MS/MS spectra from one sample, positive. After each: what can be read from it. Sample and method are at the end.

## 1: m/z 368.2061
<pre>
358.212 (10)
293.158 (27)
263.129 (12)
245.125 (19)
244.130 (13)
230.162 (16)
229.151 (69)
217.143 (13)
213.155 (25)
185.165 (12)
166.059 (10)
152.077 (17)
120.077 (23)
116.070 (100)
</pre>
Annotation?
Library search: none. No formula scored well. By mass alone: 116.070 C5H10NO2+. Elutes at 3.4 min.

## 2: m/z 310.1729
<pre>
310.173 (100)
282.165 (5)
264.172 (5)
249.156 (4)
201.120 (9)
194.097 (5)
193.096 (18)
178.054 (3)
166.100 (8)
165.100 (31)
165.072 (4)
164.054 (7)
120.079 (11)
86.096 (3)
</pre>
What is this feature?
C15H24N3O4+; most likely C15H23N3O4 as [M+H]+. No structure assigned. This scan alone may not settle the call. (p = 0.80). Elutes at 3.4 min.
Peak assignments: 86.096 = C5H12N+; 120.079 = C8H10N+; 193.096 = C10H13N2O2+; 264.172 = C14H22N3O2+ (loss of CH2O2); 310.173 = C15H24N3O4+ precursor

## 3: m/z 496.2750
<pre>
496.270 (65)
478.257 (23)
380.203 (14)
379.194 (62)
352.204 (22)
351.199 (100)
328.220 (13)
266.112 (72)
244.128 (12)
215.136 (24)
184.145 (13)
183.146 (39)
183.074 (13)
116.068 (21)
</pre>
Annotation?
C23H38N5O7+; most likely C23H37N5O7 as [M+H]+. No structure assigned. Class: Polypeptides. This scan alone may not settle the call. (p = 0.92). Elutes at 2.9 min.
Ranked candidates for C23H37N5O7 [M+H]+: 0.13 CCC(C)C(NC(=O)C1CCCN1C(=O)CNC(=O)C1CCC(=O)N1)C(=O)NC(C(=O)O)C(C)C (in silico); 0.03 CC(C)CC(NC(=O)C1CCCN1C(=O)CNC(=O)C1CCC(=O)N1)C(=O)NC(C(=O)O)C(C)C (in silico); 0.84 not listed
Peak assignments: 184.145 = C9H18N3O+; 244.128 = C10H18N3O4+; 266.112 = C12H16N3O4+; 379.194 = C18H27N4O5+

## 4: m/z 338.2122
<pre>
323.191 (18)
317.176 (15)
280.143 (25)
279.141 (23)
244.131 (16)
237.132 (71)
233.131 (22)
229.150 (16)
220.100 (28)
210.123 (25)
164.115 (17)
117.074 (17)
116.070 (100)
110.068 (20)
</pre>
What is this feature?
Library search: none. No formula scored well. Precursor loses C3H9N to 279.141. By mass alone: 116.070 C5H10NO2+. Elutes at 3.0 min.

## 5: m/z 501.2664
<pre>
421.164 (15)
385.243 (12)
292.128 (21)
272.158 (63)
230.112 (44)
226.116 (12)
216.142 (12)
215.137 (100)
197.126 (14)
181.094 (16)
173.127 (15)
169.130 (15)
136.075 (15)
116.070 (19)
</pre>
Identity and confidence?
C21H37N6O8+; most likely C21H36N6O8 as [M+H]+. No structure assigned. This scan alone may not settle the call. (p = 0.73). Elutes at 3.0 min.
Peak assignments: 116.070 = C5H10NO2+; 136.075 = C8H10NO+

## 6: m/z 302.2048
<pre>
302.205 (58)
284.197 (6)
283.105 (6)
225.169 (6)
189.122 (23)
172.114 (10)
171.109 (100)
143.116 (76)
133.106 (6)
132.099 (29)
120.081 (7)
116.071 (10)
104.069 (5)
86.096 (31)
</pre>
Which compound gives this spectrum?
C14H28N3O4+; most likely C14H27N3O4 as [M+H]+. No structure assigned. (p = 0.72). Elutes at 2.5 min.
Ranked candidates for C14H27N3O4 [M+H]+: 0.07 CC(C)CC(N)C(=O)NCC(=O)NC(CC(C)C)C(=O)O; 0.06 Gly-Leu-Leu, CC(C)CC(NC(=O)C(CC(C)C)NC(=O)CN)C(=O)O; 0.06 Gly-Leu-Ile, CCC(C)C(NC(=O)C(CC(C)C)NC(=O)CN)C(=O)O; 0.04 Gly-Ile-Leu, CCC(C)C(NC(=O)CN)C(=O)NC(CC(C)C)C(=O)O; 0.03 Ala-Val-Leu, CC(C)CC(NC(=O)C(NC(=O)C(C)N)C(C)C)C(=O)O; 0.74 not listed
Peak assignments: 86.096 = C5H12N+; 104.069 = C4H10NO2+; 116.071 = C5H10NO2+; 120.081 = C8H10N+; 143.116 = C7H15N2O+; 189.122 = C8H17N2O3+; 284.197 = C14H26N3O3+ (loss of H2O); 302.205 = C14H28N3O4+ precursor

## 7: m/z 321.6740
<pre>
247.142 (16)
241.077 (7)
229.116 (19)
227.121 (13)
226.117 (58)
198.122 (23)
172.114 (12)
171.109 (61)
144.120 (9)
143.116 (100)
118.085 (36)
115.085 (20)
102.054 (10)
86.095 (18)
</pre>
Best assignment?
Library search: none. No formula scored well. By mass alone: 118.085 C5H12NO2+, 115.085 C5H11N2O+, 102.054 C4H8NO2+, 86.095 C5H12N+. Commonly read as 86.095 (leucine or isoleucine immonium), though other structures fit. Elutes at 2.5 min.

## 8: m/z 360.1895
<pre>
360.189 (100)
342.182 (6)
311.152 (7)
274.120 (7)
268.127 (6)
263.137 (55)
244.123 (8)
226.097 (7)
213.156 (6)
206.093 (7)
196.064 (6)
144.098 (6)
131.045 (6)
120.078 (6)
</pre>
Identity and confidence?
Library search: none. No formula scored well. Precursor loses H2O to 342.182. Elutes at 3.0 min.

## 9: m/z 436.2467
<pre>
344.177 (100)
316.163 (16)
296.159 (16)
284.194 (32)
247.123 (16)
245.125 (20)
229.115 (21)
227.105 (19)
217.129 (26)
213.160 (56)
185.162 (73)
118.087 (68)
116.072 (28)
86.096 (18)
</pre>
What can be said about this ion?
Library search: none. No formula scored well. By mass alone: 118.087 C5H12NO2+, 116.072 C5H10NO2+, 86.096 C5H12N+. Commonly read as 86.096 (leucine or isoleucine immonium), though other structures fit. Elutes at 3.4 min.

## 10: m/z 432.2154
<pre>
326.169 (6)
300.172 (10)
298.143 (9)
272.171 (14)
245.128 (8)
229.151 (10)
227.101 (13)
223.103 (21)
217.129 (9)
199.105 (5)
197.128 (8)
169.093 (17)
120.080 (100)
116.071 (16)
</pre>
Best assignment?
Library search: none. Ranked ion formulas (unconfirmed): C19H34N3O6S+ 0.10. By mass alone: 116.071 C5H10NO2+. Elutes at 3.4 min.

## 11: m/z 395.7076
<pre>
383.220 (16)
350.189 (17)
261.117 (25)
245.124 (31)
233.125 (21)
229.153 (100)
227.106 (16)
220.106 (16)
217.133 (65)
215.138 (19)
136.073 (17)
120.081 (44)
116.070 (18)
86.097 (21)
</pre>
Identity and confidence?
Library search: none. No formula scored well. By mass alone: 116.070 C5H10NO2+, 86.097 C5H12N+. Commonly read as 86.097 (leucine or isoleucine immonium), though other structures fit. Elutes at 3.4 min.

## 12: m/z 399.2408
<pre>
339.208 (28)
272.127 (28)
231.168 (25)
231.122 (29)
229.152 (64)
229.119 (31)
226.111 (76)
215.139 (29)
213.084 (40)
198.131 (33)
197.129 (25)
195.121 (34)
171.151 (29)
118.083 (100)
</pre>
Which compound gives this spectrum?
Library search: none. No formula scored well. By mass alone: 171.151 C9H19N2O+. Elutes at 3.2 min.

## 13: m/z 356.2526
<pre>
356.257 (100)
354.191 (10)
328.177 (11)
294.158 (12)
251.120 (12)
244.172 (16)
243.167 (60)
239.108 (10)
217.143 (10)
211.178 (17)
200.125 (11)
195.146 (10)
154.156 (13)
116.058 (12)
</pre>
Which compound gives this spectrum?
Ion formula C18H34N3O4+; adduct and structure open. This scan alone may not settle the call. Some main peaks are unassigned, so the spectrum may be mixed. Elutes at 3.3 min.

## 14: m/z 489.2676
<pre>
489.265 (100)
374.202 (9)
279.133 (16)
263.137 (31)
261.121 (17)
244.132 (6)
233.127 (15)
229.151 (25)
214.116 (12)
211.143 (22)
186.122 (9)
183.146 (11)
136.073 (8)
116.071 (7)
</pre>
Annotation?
[M+H]+ of C25H36N4O6; a weak lead is CC(C)CC(N)C(=O)N1CCCC1C(=O)NC(Cc1ccc(O)cc1)C(=O)N1CCCC1C(=O)O or something close to it. Class: Polypeptides. (p = 0.52). Elutes at 2.6 min.
Ranked candidates for C25H36N4O6 [M+H]+: 0.13 CC(C)CC(N)C(=O)N1CCCC1C(=O)NC(Cc1ccc(O)cc1)C(=O)N1CCCC1C(=O)O; 0.05 CCC(C)C(N)C(=O)N1CCCC1C(=O)NC(Cc1ccc(O)cc1)C(=O)N1CCCC1C(=O)O (in silico); 0.82 not listed
Peak assignments: 116.071 = C5H10NO2+; 186.122 = C8H16N3O2+; 211.143 = C11H19N2O2+; 214.116 = C9H16N3O3+; 233.127 = C13H17N2O2+; 244.132 = C15H18NO2+; 279.133 = C14H19N2O4+; 374.202 = C20H28N3O4+; 489.265 = C25H37N4O6+ precursor

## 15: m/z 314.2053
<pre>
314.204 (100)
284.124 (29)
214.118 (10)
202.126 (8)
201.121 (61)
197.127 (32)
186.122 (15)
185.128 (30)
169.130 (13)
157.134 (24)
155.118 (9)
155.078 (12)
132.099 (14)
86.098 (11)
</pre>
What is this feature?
Ion formula C15H28N3O4+; adduct and structure open. This scan alone may not settle the call. (p = 0.97). Elutes at 2.5 min.
Peak assignments: 86.098 = C5H12N+; 155.118 = C8H15N2O+; 157.134 = C8H17N2O+; 185.128 = C9H17N2O2+; 186.122 = C8H16N3O2+; 197.127 = C10H17N2O2+; 201.121 = C9H17N2O3+; 214.118 = C9H16N3O3+; 314.204 = C15H28N3O4+ precursor

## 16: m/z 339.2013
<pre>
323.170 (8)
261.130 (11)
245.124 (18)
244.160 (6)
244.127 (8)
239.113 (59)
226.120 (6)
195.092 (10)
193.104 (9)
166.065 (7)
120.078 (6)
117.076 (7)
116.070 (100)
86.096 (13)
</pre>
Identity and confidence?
Best ion formula, uncertain: C16H27N4O4+. (p = 0.77). Elutes at 2.8 min.
Peak assignments: 86.096 = C5H12N+; 116.070 = C5H10NO2+; 166.065 = C12H8N+; 195.092 = C13H11N2+; 239.113 = C10H15N4O3+; 244.127 = C10H18N3O4+ (loss of C6H9N); 245.124 = C9H17N4O4+ (loss of C7H10); 323.170 = C15H23N4O4+ (loss of CH4)

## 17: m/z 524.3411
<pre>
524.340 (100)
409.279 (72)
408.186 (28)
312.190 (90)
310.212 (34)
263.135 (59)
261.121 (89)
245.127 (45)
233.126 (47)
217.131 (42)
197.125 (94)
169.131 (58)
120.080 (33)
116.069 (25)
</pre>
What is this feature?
[M+H]+ of C26H45N5O6; a weak lead is CC(C)CC(NC(=O)C(N)C(C)C)C(=O)N1CCCC1C(=O)NC(C(=O)N1CCCC1C(=O)O)C(C)C or something close to it. Class: Polypeptides. (p = 0.50). Elutes at 2.9 min.
Peak assignments: 120.080 = C8H10N+; 197.125 = C5H17N4O4+; 263.135 = C9H19N4O5+; 409.279 = C21H37N4O4+; 524.340 = C26H46N5O6+ precursor

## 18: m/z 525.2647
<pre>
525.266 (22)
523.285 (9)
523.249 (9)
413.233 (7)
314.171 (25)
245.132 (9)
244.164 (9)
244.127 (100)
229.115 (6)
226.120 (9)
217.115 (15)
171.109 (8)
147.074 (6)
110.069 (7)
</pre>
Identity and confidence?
C23H37N6O8+; most likely C23H36N6O8 as [M+H]+. No structure assigned. Class: Polypeptides. This scan alone may not settle the call. (p = 0.84). Elutes at 2.4 min.
Peak assignments: 244.164 = C11H22N3O3+; 525.266 = C23H37N6O8+ precursor

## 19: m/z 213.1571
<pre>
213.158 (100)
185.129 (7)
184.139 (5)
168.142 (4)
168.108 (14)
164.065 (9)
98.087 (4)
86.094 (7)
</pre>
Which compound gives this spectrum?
Best ion formula, uncertain: C11H21N2O2+. This scan alone may not settle the call. Elutes at 3.0 min.

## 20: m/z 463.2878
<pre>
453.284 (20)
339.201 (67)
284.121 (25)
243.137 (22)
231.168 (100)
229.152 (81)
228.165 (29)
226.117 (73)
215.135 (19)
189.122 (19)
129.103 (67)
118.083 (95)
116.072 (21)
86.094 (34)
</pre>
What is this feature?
Best ion formula, uncertain: C22H40N4NaO5+. Another ion of the same compound would help confirm this. (p = 0.64). Elutes at 3.0 min.
Peak assignments: 116.072 = C5H10NO2+; 129.103 = C6H13N2O+; 189.122 = C8H17N2O3+; 215.135 = C8H20N2NaO3+; 228.165 = C9H23N3NaO2+; 231.168 = C11H23N2O3+

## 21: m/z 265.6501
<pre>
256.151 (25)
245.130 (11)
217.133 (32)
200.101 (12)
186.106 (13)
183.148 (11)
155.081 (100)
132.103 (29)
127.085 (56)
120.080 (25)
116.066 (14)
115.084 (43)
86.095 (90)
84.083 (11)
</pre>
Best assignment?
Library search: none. No formula scored well. Elutes at 3.1 min.

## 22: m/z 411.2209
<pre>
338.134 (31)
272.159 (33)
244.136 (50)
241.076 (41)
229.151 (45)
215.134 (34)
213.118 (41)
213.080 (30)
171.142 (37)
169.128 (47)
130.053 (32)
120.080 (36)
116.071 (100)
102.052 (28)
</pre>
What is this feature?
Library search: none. No formula scored well. By mass alone: 116.071 C5H10NO2+. Elutes at 3.3 min.

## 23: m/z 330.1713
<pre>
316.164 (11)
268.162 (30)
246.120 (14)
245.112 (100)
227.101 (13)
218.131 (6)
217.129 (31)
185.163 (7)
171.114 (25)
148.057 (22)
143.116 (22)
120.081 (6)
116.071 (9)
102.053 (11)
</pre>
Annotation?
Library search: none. No formula scored well. By mass alone: 116.071 C5H10NO2+, 102.053 C4H8NO2+. Elutes at 2.7 min.

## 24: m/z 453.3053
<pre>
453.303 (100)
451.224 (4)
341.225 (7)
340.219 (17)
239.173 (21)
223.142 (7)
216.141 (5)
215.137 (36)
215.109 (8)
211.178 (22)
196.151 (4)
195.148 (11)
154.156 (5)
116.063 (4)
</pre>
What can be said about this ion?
Best ion formula, uncertain: C23H41N4O5+. (p = 0.79). Elutes at 3.2 min.
Peak assignments: 195.148 = C11H19N2O+; 211.178 = C12H23N2O+; 215.109 = C14H15O2+; 215.137 = C10H19N2O3+; 340.219 = C17H30N3O4+; 453.303 = C23H41N4O5+ precursor

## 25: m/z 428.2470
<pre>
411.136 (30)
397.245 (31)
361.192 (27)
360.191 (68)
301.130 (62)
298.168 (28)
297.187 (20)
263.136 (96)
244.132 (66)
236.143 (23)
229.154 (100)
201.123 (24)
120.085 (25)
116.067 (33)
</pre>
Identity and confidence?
Best ion formula, uncertain: C19H34N5O6+. The call may need more than this one scan. (p = 0.66). Elutes at 3.4 min.
Peak assignments: 201.123 = C9H17N2O3+; 229.154 = C11H21N2O3+; 236.143 = C17H18N+; 244.132 = C10H18N3O4+

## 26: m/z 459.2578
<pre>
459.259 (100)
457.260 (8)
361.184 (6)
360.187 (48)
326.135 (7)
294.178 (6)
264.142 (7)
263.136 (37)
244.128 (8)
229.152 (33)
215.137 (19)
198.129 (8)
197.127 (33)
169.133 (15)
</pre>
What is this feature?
C24H35N4O5+; most likely C24H34N4O5 as [M+H]+. No structure assigned. (p = 0.75). Elutes at 2.7 min.
Peak assignments: 169.133 = C9H17N2O+; 197.127 = C10H17N2O2+; 215.137 = C10H19N2O3+; 229.152 = C11H21N2O3+; 244.128 = C10H18N3O4+; 294.178 = C15H24N3O3+; 326.135 = C19H20NO4+; 360.187 = C19H26N3O4+ (loss of C5H9NO); 361.184 = C18H25N4O4+ (loss of C6H10O); 459.259 = C24H35N4O5+ precursor

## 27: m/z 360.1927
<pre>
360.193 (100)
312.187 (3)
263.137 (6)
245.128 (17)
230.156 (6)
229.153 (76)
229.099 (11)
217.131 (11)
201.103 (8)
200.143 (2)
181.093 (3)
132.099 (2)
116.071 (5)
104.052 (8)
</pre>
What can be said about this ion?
C16H30N3O4S+; most likely C16H29N3O4S as [M+H]+. No structure assigned. (p = 0.91). Elutes at 2.4 min.
Ranked candidates for C16H29N3O4S [M+H]+: 0.26 Met-Pro-Ile, CCC(C)C(NC(=O)C1CCCN1C(=O)C(N)CCSC)C(=O)O; 0.21 Met-Pro-Leu, CSCCC(N)C(=O)N1CCCC1C(=O)NC(CC(C)C)C(=O)O; 0.53 not listed
Peak assignments: 104.052 = C4H10NS+; 116.071 = C5H10NO2+; 201.103 = C9H17N2OS+; 217.131 = C13H17N2O+; 229.099 = C10H17N2O2S+; 229.153 = C11H21N2O3+; 245.128 = C14H17N2O2+; 263.137 = C14H19N2O3+ (loss of C2H11NOS); 360.193 = C16H30N3O4S+ precursor

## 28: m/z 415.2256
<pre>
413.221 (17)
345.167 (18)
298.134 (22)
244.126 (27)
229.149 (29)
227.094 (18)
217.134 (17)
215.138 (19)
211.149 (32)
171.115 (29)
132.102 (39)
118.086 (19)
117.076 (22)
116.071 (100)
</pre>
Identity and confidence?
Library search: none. Ranked ion formulas (unconfirmed): C20H35N2O5S+ 0.10. By mass alone: 118.086 C5H12NO2+, 116.071 C5H10NO2+. Elutes at 3.2 min.

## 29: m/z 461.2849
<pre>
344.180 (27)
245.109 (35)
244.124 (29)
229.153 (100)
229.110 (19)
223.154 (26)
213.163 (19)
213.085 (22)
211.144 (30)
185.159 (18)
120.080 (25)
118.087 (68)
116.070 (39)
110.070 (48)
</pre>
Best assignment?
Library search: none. No formula scored well. By mass alone: 118.087 C5H12NO2+, 116.070 C5H10NO2+. Elutes at 3.2 min.

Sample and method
Sample origin: Staphylococcus lugdunensis
Acquired on: maXis
Run details: extract: methanol; material: bacterial culture supernatant extract; setting: healthy human skin isolate; medium: Tryptic Soy Broth
Study: Staphylococcus healthy skin isolates
